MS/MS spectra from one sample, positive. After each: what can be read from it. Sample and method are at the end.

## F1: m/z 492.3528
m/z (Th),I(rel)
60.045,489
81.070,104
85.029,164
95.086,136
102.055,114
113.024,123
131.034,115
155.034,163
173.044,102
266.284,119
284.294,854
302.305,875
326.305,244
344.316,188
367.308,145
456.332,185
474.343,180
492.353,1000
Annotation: Ion C25H50NO8+, likely [M+H]+ of C25H49NO8; structure open. Elutes at 516 s.

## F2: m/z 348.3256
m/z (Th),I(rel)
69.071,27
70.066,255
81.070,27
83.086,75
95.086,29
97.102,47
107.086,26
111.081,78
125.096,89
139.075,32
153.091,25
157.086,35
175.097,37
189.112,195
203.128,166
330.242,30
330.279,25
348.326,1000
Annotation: Tentative composition C23H42NO+. Elutes at 518 s.

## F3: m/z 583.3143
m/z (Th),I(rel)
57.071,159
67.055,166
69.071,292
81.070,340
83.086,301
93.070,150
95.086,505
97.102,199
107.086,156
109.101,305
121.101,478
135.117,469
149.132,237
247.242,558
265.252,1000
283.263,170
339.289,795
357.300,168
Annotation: Tentatively the lipid SQMG 18:1 (C27H50O11S, [M+H]+). Elutes at 521 s.

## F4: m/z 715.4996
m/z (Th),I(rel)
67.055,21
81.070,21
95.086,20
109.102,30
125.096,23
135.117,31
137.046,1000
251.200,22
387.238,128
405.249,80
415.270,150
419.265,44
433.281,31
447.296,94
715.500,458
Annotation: Tentative formulas, best first: C40H67N4O7+ (score 0.08, explains 91%). By mass alone: 137.046 C5H5N4O+. Elutes at 525 s.

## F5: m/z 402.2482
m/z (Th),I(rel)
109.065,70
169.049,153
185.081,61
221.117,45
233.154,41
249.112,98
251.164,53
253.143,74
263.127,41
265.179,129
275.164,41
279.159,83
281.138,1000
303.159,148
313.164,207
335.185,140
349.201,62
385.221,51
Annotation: Ion C20H36NO7+, likely [M+NH4]+ of C20H32O7; structure open. Some main peaks are unassigned, so the spectrum may be mixed. Elutes at 530 s.

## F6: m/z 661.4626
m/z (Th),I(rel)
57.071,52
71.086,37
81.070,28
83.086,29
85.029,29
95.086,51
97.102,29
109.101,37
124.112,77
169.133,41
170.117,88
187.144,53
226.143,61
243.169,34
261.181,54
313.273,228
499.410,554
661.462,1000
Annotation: Tentative formulas, best first: C34H65N2O10+ (score 0.21, explains 92%). Mass differences fit C6H10O5 to 499.410. By mass alone: 170.117 C9H16NO2+, 169.133 C9H17N2O+, 124.112 C8H14N+, 109.101 C8H13+, 97.102 C7H13+, 95.086 C7H11+, 85.029 C4H5O2+, 71.086 C5H11+. Elutes at 530 s.

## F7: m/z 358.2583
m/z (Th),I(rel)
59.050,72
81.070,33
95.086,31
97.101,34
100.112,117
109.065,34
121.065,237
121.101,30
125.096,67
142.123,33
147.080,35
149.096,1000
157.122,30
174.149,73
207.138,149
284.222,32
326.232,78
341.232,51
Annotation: Composition C19H36NO5+; not identified further. A better scan would help confirm this. Elutes at 533 s.

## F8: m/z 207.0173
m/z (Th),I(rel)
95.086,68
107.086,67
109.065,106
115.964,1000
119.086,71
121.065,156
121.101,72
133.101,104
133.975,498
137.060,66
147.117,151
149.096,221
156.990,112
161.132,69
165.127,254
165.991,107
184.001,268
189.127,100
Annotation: Reads as inorganic or metal-containing ion. A better scan would help confirm this. Elutes at 534 s.

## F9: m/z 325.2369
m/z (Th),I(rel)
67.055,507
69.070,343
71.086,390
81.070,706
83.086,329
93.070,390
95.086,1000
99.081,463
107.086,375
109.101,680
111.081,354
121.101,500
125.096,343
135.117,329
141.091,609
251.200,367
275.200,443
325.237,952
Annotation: Tentatively the lipid MG 16:2;O (C19H34O5, [M+H-H2O]+). Elutes at 535 s.

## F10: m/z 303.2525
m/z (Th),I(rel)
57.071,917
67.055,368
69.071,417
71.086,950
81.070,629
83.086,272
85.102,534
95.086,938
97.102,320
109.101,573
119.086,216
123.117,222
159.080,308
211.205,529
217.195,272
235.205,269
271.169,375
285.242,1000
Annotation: Tentatively the lipid MG 14:0 (C17H34O4, [M+H]+). Elutes at 536 s.

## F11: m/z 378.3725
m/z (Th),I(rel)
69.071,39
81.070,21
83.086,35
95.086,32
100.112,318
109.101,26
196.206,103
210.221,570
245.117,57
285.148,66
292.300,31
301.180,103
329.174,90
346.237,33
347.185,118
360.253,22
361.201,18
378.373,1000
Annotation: Tentative composition C25H48NO+. Elutes at 537 s.

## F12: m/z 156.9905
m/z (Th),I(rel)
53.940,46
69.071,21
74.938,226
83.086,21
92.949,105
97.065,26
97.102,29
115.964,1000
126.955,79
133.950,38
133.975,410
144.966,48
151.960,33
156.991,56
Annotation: Reads as inorganic or metal-containing ion. Elutes at 537 s.

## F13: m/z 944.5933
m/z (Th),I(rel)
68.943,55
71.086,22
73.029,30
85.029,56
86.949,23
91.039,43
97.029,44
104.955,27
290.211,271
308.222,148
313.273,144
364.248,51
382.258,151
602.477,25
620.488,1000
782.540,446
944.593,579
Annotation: Mass differences fit C12H20O10 to 620.488. By mass alone: 85.029 C4H5O2+. Elutes at 538 s.

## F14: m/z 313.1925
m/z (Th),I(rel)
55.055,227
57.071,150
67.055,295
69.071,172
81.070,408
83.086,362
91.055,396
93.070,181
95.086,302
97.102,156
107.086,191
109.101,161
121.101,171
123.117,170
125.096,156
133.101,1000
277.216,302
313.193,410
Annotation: Tentative formulas, best first: C17H30O3P+ (score 0.11, explains 76%). Mass differences fit HCl to 277.216. By mass alone: 133.101 C10H13+, 121.101 C9H13+, 107.086 C8H11+, 95.086 C7H11+, 93.070 C7H9+, 91.055 C7H7+, 83.086 C6H11+, 81.070 C6H9+. Commonly read as 91.055 (benzyl or tropylium), though other structures fit. Elutes at 543 s.

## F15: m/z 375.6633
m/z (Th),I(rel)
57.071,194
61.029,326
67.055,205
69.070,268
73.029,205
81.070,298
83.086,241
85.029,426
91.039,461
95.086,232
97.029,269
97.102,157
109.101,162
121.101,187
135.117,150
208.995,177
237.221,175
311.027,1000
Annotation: By mass alone: 121.101 C9H13+, 97.029 C5H5O2+, 95.086 C7H11+, 91.039 C3H7O3+, 85.029 C4H5O2+, 83.086 C6H11+, 81.070 C6H9+, 73.029 C3H5O2+. Elutes at 551 s.

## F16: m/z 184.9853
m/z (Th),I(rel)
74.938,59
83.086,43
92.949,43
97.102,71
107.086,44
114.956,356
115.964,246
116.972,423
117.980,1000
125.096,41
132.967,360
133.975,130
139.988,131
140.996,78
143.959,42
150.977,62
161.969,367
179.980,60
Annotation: Reads as inorganic or metal-containing ion. Elutes at 551 s.

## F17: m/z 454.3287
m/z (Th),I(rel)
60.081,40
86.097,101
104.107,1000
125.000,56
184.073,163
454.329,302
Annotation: Probably LPC O-14:0, C22H48NO6P, as [M+H]+. Elutes at 552 s.

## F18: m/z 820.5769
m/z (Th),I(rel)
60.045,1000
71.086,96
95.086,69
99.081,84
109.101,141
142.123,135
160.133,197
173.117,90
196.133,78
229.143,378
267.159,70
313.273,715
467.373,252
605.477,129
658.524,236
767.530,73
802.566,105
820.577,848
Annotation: Mass differences fit C6H10O5 to 658.524. By mass alone: 173.117 C9H17O3+, 160.133 C8H18NO2+, 142.123 C8H16NO+, 109.101 C8H13+, 99.081 C6H11O+, 95.086 C7H11+. Elutes at 553 s.

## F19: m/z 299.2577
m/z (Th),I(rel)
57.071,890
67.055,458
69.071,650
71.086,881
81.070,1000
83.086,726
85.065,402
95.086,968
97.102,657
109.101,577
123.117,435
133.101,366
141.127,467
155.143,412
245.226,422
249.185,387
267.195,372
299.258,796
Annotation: Ion C18H35O3+, likely [M+H]+ of C18H34O3; structure open. Class: Fatty Acyls. Elutes at 556 s.
Structure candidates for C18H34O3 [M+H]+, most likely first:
9-Oxooctadecanoic acid, CCCCCCCCCC(=O)CCCCCCCC(=O)O (0.30)
10-Oxooctadecanoic acid, CCCCCCCCC(=O)CCCCCCCCC(=O)O (0.05)
FA 18:1+1O, CCCCCCCCC1OC1CCCCCCCC(=O)O (0.04)
not listed (0.61)

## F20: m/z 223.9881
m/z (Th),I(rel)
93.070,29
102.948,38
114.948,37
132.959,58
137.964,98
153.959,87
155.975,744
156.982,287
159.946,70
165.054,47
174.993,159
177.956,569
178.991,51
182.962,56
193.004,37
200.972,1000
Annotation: Reads as inorganic or metal-containing ion. Elutes at 557 s.

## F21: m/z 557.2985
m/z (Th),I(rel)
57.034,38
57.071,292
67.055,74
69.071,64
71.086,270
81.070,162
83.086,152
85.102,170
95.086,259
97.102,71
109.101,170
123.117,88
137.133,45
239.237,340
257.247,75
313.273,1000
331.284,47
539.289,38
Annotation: Probably SQMG 16:0, C25H48O11S, as [M+H]+. Elutes at 559 s.

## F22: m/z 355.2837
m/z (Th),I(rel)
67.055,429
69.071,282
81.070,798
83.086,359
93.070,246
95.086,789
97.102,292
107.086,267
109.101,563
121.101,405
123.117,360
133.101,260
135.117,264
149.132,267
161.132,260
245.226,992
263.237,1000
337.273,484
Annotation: Ion C21H39O4+, likely [M+H]+ of C21H38O4; structure open. Elutes at 562 s.

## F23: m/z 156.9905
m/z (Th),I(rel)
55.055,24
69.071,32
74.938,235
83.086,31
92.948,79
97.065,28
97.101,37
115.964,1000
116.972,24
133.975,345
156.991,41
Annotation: Reads as inorganic or metal-containing ion. Elutes at 563 s.

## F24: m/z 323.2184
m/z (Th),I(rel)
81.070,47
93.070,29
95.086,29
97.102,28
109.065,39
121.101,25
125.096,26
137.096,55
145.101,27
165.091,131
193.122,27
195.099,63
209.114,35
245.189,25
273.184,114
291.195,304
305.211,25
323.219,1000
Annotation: Composition C17H32NaO4+; not identified further. This ion alone may not settle the call. Elutes at 563 s.

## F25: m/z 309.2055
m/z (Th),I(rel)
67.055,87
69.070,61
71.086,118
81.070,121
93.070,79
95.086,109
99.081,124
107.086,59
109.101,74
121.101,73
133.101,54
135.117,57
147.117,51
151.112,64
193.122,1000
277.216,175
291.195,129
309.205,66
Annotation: Tentatively the lipid FA 18:4;O2 (C18H28O4, [M+H]+). Elutes at 564 s.

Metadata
Source given for the study: environmental samples
Run details: material: algae extract; method: laboratory 9; extract: PPL solid-phase extraction
Study: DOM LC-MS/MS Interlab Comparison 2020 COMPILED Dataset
